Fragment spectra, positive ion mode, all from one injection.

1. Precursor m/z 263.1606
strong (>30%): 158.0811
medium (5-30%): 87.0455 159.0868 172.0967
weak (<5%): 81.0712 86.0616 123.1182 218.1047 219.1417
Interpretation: Ion formula probably C11H23N2O5+. This ion alone may not settle the call. RT 3.5 min.
Assigned peaks: m/z 158.0811 C7H12NO3+; m/z 172.0967 C8H14NO3+

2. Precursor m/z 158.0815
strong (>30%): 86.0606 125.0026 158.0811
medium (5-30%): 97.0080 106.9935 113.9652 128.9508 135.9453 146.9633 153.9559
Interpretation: The ion is C7H12NO3+. This ion alone may not settle the call. Much of the strong signal is not assigned to this ion. RT 3.5 min.

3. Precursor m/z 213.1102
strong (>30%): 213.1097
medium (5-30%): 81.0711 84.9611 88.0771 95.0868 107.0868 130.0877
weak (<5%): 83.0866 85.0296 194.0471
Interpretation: Ion formula probably C9H18NaO4+. This ion alone may not settle the call. RT 3.5 min.

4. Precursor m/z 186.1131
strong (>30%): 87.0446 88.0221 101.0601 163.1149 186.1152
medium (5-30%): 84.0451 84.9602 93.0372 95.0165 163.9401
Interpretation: Ion formula probably C9H16NO3+. RT 3.5 min.
Assigned peaks: m/z 84.0451 C4H6NO+; m/z 87.0446 C4H7O2+; m/z 101.0601 C5H9O2+

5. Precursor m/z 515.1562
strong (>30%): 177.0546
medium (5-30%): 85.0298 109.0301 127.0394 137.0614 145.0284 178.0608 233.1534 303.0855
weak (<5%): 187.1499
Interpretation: Ion formula probably C26H27O11+. RT 3.5 min.
Assigned peaks: m/z 127.0394 C6H7O3+; m/z 145.0284 C9H5O2+; m/z 177.0546 C10H9O3+; m/z 233.1534 C15H21O2+
Structure candidates for C26H28O12 [M+H-H2O]+, most likely first: 0.09 COc1cc(C=CC(=O)OC2C(O)C(O)C(O)C(OC(=O)C=Cc3ccc(O)c(OC)c3)C2O)ccc1O; 0.06 COc1cc(C=CC(=O)OC2C(O)C(O)C(OC(=O)C=Cc3ccc(O)c(OC)c3)C(O)C2O)ccc1O; 0.85 not listed

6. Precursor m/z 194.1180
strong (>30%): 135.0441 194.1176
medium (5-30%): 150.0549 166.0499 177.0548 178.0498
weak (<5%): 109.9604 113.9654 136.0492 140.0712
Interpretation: C11H16NO2+; most likely C11H15NO2 as [M+H]+. No structure assigned. RT 3.5 min.
Assigned peaks: m/z 135.0441 C8H7O2+; m/z 140.0712 C7H10NO2+; m/z 150.0549 C8H8NO2+; m/z 194.1176 precursor

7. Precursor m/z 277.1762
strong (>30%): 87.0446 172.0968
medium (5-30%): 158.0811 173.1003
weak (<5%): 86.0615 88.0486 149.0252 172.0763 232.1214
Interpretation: Ion formula probably C12H25N2O5+. RT 3.5 min.
Assigned peaks: m/z 87.0446 C4H7O2+; m/z 158.0811 C7H12NO3+; m/z 172.0968 C8H14NO3+

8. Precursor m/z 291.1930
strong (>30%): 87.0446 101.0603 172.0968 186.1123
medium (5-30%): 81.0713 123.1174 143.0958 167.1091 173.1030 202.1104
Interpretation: Low-mass fragments fit 123.1174 C9H15+, 101.0603 C5H9O2+, 87.0446 C4H7O2+. No formula scored well. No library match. RT 3.5 min.

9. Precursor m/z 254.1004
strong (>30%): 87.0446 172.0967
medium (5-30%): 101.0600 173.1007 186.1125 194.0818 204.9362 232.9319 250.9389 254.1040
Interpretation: Tentatively 2-[acetyl(2-acetyloxyethyl)amino]ethyl acetate, CC(=O)OCCN(CCOC(C)=O)C(C)=O (C10H17NO5, [M+Na]+). RT 3.6 min.
Assigned peaks: m/z 87.0446 C4H7O2+; m/z 101.0600 C5H9O2+; m/z 172.0967 C8H14NO3+; m/z 186.1125 C9H16NO3+; m/z 194.0818 C10H12NO3+
Structure candidates for C10H17NO5 [M+Na]+, most likely first: 0.63 2-[acetyl(2-acetyloxyethyl)amino]ethyl acetate, CC(=O)OCCN(CCOC(C)=O)C(C)=O; 0.37 not listed

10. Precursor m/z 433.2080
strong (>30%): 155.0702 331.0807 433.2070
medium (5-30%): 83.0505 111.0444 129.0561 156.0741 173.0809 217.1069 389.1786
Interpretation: Low-mass fragments fit 111.0444 C6H7O2+. Formula candidates: C21H29N4O6+ (score 0.11, explains 56%). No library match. RT 3.6 min.

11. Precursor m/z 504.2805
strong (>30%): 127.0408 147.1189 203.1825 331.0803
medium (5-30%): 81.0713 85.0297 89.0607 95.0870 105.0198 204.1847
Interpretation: The ion is C24H42NO10+. This scan alone may not settle the call. Much of the strong signal is not assigned to this ion. RT 3.6 min.

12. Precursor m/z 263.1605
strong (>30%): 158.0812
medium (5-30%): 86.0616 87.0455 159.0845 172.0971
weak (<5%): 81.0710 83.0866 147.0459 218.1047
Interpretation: Ion formula probably C11H23N2O5+. This scan alone may not settle the call. RT 3.6 min.
Assigned peaks: m/z 158.0812 C7H12NO3+; m/z 172.0971 C8H14NO3+

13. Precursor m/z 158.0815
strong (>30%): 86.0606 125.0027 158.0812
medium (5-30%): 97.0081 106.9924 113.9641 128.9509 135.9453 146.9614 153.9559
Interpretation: The ion is C7H12NO3+. This ion alone may not settle the call. Much of the strong signal is not assigned to this ion. RT 3.6 min.

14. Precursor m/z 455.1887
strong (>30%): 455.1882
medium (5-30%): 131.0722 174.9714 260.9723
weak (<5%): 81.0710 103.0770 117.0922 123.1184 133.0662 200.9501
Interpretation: Ion formula probably C20H32NaO10+. This ion alone may not settle the call. RT 3.6 min.

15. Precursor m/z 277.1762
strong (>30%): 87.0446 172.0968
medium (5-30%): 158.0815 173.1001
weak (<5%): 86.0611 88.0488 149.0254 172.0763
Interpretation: Ion formula probably C12H25N2O5+. RT 3.6 min.
Assigned peaks: m/z 87.0446 C4H7O2+; m/z 158.0815 C7H12NO3+; m/z 172.0968 C8H14NO3+

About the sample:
Organism or sample type: Zea mays
Acquired on: Q-Exactive
Study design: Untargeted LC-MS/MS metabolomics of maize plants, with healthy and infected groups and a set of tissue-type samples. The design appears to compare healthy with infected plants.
Method: Q-Exactive LC-MS/MS
Health: infected
Dataset: 3D-Maize I
Accession: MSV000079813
